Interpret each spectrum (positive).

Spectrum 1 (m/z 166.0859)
91.0532 11 C7H7+
102.0459 7
103.0541 100 C8H7+
104.0569 7
119.0713 5
120.0797 37 C8H10N+
ID: [M+H]+ of C9H11NO2; best candidate, uncertain: Phenylalanine, NC(Cc1ccccc1)C(=O)O. It comes off at 0.4 min.
Possible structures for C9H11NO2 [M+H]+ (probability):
Phenylalanine, NC(Cc1ccccc1)C(=O)O, p=0.67
something else, p=0.33

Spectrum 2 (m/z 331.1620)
84.0438 3
102.0557 3
120.0800 100 C8H10N+
121.0842 13
129.1031 6
131.0481 5 C9H7O+
149.0596 8 C9H9O2+
154.0466 4 C5H9NNaO3+
166.0858 33 C9H12NO2+
167.0901 3
175.1130 4
183.1112 3
185.0952 5 C13H13O+
215.1392 3
216.0935 3
217.0790 3
217.1193 3
225.1205 3
245.0771 3
252.0988 3
295.1351 3
ID: Tentative composition C16H24N2NaO4+. Likely class: Carboxylic acids and derivatives. This scan alone may not settle the call. It comes off at 0.6 min.
Possible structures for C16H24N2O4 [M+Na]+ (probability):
Bestatin, CC(C)CC(NC(=O)C(O)C(N)Cc1ccccc1)C(=O)O, p=0.21
something else, p=0.79

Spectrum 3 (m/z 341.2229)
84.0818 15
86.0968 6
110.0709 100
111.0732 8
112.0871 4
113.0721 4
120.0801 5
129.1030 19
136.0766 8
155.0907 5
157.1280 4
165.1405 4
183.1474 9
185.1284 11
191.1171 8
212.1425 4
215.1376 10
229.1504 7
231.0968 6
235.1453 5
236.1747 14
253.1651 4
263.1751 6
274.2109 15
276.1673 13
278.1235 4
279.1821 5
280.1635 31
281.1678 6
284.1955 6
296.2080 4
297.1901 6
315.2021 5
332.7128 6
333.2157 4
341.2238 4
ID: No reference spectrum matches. No confident formula. Low-mass fragments fit 110.0709 C5H8N3+, 86.0968 C5H12N+. Often a marker: 110.0709 (histidine immonium); isomers are possible. It comes off at 0.7 min.

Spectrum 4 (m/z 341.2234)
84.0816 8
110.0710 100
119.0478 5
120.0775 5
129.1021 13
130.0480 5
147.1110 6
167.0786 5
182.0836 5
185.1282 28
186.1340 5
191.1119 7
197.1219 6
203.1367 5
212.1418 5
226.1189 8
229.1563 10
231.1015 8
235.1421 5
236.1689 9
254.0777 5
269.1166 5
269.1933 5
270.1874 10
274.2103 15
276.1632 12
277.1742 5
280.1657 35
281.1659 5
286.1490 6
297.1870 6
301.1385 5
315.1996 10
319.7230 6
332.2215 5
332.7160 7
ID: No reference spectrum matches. No confident formula. Low-mass fragments fit 129.1021 C6H13N2O+, 110.0710 C5H8N3+. Often a marker: 110.0710 (histidine immonium); isomers are possible. It comes off at 2.7 min.

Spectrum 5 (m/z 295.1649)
84.0746 9
91.0553 31
96.0815 15 C6H10N+
103.0562 14
107.0477 9
107.9520 9
109.0610 8 C2H9N2O3+
110.0714 18
112.0885 18
119.0490 38 C8H7O+
120.0798 100 C8H10N+
121.0657 8
121.0816 13
122.0858 14
123.0426 29
124.0431 7
125.0730 9
126.0721 8
127.0918 9
129.1035 14
136.0761 60 C8H10NO+
137.0785 8
138.0588 8
142.0714 8
148.0491 10
155.1158 8
158.0927 7
164.0258 7
169.0973 9 C8H13N2O2+
185.0772 8
186.1015 8
195.0404 7 C8H7N2O4+
210.8918 8
218.0973 8
228.1794 7
256.0731 9
ID: C15H23N2O4+; most likely C15H22N2O4 as [M+H]+. No structure assigned. Likely class: Carboxylic acids and derivatives. It comes off at 2.7 min.

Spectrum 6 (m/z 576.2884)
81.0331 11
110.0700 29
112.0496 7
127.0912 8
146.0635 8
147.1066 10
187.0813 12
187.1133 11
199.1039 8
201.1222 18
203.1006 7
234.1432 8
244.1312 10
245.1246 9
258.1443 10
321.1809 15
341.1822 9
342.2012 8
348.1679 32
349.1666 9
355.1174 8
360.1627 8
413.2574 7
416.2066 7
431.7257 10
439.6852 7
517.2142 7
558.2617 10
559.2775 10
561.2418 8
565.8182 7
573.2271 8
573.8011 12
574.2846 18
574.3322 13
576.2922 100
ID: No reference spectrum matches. No confident formula. Mass differences fit C3H9N to 517.2142. Low-mass fragments fit 112.0496 C4H6N3O+, 81.0331 C5H5O+. It comes off at 2.8 min.

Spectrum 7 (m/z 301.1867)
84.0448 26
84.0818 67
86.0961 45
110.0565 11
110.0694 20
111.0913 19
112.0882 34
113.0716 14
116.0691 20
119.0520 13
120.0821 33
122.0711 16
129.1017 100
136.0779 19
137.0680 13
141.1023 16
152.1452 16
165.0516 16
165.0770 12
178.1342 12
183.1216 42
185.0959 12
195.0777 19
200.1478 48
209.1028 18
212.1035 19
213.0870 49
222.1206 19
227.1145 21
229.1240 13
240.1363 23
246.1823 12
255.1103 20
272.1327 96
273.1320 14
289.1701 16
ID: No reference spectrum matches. No confident formula. Low-mass fragments fit 141.1023 C7H13N2O+, 129.1017 C6H13N2O+, 122.0711 C6H8N3+, 111.0913 C6H11N2+, 86.0961 C5H12N+, 84.0448 C4H6NO+. Often a marker: 86.0961 (leucine or isoleucine immonium), 84.0448 (glutamate or glutamine fragment); isomers are possible. It comes off at 2.8 min.

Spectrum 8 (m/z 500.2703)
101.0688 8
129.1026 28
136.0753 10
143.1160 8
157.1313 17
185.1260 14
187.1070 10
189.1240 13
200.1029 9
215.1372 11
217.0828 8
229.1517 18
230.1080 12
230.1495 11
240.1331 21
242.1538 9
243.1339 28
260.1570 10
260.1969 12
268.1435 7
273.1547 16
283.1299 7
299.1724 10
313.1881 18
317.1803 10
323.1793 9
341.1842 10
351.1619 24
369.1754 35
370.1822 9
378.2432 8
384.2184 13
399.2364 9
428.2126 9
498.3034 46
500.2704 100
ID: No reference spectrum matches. No confident formula. Low-mass fragments fit 136.0753 C8H10NO+, 129.1026 C6H13N2O+. Often a marker: 136.0753 (tyrosine immonium); isomers are possible. It comes off at 2.8 min.

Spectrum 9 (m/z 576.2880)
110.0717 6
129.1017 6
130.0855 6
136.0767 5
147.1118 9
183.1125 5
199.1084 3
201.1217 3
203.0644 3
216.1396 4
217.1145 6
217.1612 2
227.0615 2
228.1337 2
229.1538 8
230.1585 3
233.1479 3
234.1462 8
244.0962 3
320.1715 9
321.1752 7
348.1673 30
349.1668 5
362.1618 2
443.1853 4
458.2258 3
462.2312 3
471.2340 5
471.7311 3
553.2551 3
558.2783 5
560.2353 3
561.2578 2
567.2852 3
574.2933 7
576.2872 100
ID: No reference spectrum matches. No confident formula. Mass differences fit H2O to 558.2783. Low-mass fragments fit 147.1118 C6H15N2O2+, 129.1017 C6H13N2O+. It comes off at 2.9 min.

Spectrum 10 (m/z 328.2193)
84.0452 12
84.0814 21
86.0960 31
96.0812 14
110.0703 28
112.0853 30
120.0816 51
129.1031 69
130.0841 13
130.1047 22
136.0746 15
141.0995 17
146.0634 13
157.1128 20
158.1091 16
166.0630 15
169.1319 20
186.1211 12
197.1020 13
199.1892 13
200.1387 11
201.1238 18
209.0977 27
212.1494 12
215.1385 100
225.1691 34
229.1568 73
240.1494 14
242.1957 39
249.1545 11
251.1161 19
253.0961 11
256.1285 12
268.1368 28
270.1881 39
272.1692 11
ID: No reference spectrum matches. No confident formula. Low-mass fragments fit 110.0703 C5H8N3+, 96.0812 C6H10N+, 86.0960 C5H12N+. Often a marker: 110.0703 (histidine immonium); isomers are possible. It comes off at 2.9 min.

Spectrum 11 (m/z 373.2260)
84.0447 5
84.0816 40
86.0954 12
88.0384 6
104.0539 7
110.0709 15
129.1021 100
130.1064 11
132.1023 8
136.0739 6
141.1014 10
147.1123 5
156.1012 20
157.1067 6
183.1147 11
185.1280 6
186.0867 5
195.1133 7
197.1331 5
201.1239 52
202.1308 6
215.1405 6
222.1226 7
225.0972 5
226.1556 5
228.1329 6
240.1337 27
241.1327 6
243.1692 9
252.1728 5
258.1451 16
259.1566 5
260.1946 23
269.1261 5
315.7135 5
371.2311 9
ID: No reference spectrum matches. No confident formula. Low-mass fragments fit 129.1021 C6H13N2O+, 110.0709 C5H8N3+, 88.0384 C3H6NO2+, 84.0447 C4H6NO+. It comes off at 2.9 min.

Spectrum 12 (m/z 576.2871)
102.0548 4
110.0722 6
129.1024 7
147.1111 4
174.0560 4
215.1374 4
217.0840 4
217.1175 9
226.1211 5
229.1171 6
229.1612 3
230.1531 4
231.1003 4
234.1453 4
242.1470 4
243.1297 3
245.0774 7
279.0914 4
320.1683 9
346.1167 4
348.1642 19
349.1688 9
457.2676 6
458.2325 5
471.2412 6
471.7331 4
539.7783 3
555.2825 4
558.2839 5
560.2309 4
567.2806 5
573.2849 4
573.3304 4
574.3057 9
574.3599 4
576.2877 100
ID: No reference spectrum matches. No confident formula. Low-mass fragments fit 129.1024 C6H13N2O+, 102.0548 C4H8NO2+. It comes off at 2.9 min.

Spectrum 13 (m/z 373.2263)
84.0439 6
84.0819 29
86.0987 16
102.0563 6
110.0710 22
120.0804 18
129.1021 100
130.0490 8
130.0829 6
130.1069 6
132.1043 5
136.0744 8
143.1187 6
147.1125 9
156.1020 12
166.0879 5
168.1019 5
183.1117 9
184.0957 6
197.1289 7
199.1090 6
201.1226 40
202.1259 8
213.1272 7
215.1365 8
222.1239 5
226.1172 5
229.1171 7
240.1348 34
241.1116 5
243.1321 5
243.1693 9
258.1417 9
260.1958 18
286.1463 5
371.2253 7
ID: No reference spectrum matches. No confident formula. Low-mass fragments fit 156.1020 C8H14NO2+, 147.1125 C6H15N2O2+, 130.0490 C5H8NO3+, 129.1021 C6H13N2O+, 120.0804 C8H10N+, 110.0710 C5H8N3+, 84.0439 C4H6NO+. Often a marker: 120.0804 (phenylalanine immonium), 110.0710 (histidine immonium); isomers are possible. It comes off at 2.9 min.

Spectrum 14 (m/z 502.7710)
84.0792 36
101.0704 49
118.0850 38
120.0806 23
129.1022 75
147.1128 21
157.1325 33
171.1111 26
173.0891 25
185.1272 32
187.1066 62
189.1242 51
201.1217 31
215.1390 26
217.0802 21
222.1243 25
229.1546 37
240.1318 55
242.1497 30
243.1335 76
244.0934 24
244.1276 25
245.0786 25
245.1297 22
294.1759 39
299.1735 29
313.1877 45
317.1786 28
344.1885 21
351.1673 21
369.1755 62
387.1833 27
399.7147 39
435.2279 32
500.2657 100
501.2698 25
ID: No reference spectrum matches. No confident formula. Low-mass fragments fit 147.1128 C6H15N2O2+, 129.1022 C6H13N2O+, 120.0806 C8H10N+, 101.0704 C4H9N2O+. Often a marker: 120.0806 (phenylalanine immonium); isomers are possible. It comes off at 2.9 min.

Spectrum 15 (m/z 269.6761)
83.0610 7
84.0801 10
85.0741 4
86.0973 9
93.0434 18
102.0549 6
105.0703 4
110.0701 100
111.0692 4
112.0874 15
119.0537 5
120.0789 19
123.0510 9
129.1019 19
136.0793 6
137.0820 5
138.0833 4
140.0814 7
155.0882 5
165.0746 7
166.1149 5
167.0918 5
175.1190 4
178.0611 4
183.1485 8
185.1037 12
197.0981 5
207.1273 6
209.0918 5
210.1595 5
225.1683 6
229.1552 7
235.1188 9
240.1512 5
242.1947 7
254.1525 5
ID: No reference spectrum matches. No confident formula. It comes off at 2.9 min.

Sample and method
Organism: Homo sapiens
Instrument: maXis
Material: sputum
Extract: ethyl acetate and methanol
Method: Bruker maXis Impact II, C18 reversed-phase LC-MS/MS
Clinical group: cystic fibrosis
Project: Longitudinal CF Sputum Samples
Tags: Cystic Fibrosis
